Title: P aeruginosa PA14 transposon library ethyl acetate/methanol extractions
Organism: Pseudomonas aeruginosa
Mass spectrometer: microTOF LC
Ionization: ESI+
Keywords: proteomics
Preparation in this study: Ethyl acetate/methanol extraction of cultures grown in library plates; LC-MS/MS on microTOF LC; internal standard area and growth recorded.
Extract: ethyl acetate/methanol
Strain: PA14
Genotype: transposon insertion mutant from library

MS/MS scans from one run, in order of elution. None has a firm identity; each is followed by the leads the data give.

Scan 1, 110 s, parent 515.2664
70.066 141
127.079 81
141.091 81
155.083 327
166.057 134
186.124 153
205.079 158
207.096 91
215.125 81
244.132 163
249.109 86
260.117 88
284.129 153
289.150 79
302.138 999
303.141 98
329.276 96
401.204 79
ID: Tentative composition C27H39N4O4S+. This scan alone may not settle the call.
Possible structures for C27H38N4O4S [M+H]+ (probability): Cc1ncsc1-c1ccc(CNC(=O)C2CCCN2C(=O)C(NC(=O)OC(C)(C)C)C(C)(C)C)cc1: 20%; something else: 80%
Peak formulas, by exact mass: m/z 70.066 C4H8N+; m/z 141.091 C8H13O2+; m/z 155.083 C7H11N2O2+; m/z 186.124 C8H16N3O2+; m/z 205.079 C11H13N2S+; m/z 207.096 C11H15N2S+; m/z 249.109 C14H17O4+; m/z 260.117 C17H14N3+; m/z 289.150 C15H21N4S+; m/z 302.138 C17H20NO4+

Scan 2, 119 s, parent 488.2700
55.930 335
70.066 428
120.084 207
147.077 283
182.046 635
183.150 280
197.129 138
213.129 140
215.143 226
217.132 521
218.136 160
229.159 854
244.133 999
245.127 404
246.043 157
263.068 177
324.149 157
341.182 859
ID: Tentative composition C21H38N5O8+. This spectrum alone may not be enough to confirm it.
Peak formulas, by exact mass: m/z 70.066 C4H8N+; m/z 147.077 C5H11N2O3+; m/z 183.150 C10H19N2O+; m/z 197.129 C10H17N2O2+; m/z 213.129 C15H17O+; m/z 215.143 C15H19O+; m/z 229.159 C16H21O+; m/z 244.133 C15H18NO2+; m/z 324.149 C10H22N5O7+ loss of C11H16O

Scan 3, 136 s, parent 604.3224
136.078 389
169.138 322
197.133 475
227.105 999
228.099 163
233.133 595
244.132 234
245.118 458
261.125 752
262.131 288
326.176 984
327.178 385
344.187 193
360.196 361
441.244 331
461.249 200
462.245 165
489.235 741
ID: Tentative composition C29H43N6O8+. What was isolated is the M+1 isotope of that ion.

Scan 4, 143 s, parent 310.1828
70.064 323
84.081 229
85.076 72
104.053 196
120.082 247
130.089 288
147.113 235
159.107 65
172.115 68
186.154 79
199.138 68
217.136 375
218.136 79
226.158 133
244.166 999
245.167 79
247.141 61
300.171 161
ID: Tentative composition C20H24NO2+. This spectrum alone may not be enough to confirm it. Some main peaks are unassigned, so the spectrum may be mixed.

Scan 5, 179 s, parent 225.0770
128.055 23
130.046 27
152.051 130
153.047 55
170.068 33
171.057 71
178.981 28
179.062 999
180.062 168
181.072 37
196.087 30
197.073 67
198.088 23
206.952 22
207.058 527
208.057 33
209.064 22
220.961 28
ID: Tentative composition C12H9N4O+. Some main peaks are unassigned, so the spectrum may be mixed.

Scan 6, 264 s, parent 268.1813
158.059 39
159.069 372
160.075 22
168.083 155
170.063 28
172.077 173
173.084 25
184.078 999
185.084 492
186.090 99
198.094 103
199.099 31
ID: Reads as calcium adduct ion (CaC13H28N2O+).

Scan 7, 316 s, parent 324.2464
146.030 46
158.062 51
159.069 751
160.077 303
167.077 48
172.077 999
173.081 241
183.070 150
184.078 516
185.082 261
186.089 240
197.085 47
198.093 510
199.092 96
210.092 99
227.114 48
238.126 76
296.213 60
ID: Reads as calcium adduct ion (CaC17H36N2O+).

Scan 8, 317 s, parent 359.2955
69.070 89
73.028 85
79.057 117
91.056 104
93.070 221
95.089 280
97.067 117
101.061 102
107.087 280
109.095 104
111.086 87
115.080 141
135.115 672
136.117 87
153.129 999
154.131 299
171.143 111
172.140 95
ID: Tentative composition C24H39O2+.
Peak formulas, by exact mass: m/z 69.070 C5H9+; m/z 73.028 C3H5O2+; m/z 93.070 C7H9+; m/z 101.061 C5H9O2+; m/z 107.087 C8H11+; m/z 135.115 C10H15+; m/z 153.129 C10H17O+

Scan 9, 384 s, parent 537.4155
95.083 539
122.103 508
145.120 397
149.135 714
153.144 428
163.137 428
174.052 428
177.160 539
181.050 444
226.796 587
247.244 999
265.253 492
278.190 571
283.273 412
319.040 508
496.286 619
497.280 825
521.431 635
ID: Tentative composition C32H57O6+.
